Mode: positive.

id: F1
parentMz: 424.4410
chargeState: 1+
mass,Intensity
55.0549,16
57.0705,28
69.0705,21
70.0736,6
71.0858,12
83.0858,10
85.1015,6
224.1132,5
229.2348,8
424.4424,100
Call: Small ions: 85.1015 C6H13+, 83.0858 C6H11+, 71.0858 C5H11+. RT 430 s.

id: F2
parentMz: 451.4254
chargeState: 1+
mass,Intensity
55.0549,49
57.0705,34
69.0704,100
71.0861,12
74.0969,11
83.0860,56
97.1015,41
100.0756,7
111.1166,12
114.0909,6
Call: Best ion formula, uncertain: C28H55N2O2+. (p = 0.66). RT 435 s.
Peaks: 55.0549: C4H7+; 57.0705: C4H9+; 69.0704: C5H9+; 71.0861: C5H11+; 74.0969: C4H12N+; 83.0860: C6H11+; 97.1015: C7H13+; 100.0756: C5H10NO+; 111.1166: C8H15+; 114.0909: C6H12NO+

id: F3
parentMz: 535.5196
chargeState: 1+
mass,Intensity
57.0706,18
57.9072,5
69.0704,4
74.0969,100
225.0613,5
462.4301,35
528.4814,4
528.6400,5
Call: Best ion formula, uncertain: C34H67N2O2+. (p = 0.51). RT 438 s.
Peaks: 57.0706: C4H9+; 74.0969: C4H12N+; 462.4301: C30H56NO2+ loss of C4H11N

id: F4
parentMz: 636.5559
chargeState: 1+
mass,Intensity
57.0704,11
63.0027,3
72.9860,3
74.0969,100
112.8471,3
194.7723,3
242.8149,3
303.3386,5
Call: Best ion formula, uncertain: C39H74NO5+. (p = 0.57). RT 448 s.
Peaks: 57.0704: C4H9+; 74.0969: C4H12N+

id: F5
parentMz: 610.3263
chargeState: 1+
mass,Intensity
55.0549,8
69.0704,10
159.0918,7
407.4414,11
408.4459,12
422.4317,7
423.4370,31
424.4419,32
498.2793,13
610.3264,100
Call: Small ions: 159.0918 C10H11N2+. Possible markers: 159.0918 (tryptophan immonium). RT 453 s.

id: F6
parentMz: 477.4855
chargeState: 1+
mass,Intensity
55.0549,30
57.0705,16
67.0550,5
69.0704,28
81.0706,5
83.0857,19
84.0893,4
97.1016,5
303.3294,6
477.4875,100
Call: Small ions: 97.1016 C7H13+, 83.0857 C6H11+, 69.0704 C5H9+. RT 465 s.

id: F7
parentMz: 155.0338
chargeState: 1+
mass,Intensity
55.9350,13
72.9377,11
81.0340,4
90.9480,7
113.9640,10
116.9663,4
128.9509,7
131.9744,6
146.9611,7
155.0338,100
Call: Likely formula C7H6O4 ([M+H]+, ion C7H7O4+). RT 548 s.

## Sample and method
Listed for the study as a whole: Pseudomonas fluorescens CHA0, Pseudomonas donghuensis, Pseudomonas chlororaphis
Acquired on: Q Exactive HF
Preparation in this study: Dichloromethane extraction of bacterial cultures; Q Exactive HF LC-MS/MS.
Study design: Three plant-growth-promoting Pseudomonas strains and their Tn5 mutants were extracted with dichloromethane and profiled by LC-MS/MS. The design compares mutants with wild types to identify metabolites controlled by the GacS/GacA two-component system.
Sample metadata: extract: dichloromethane
Dataset: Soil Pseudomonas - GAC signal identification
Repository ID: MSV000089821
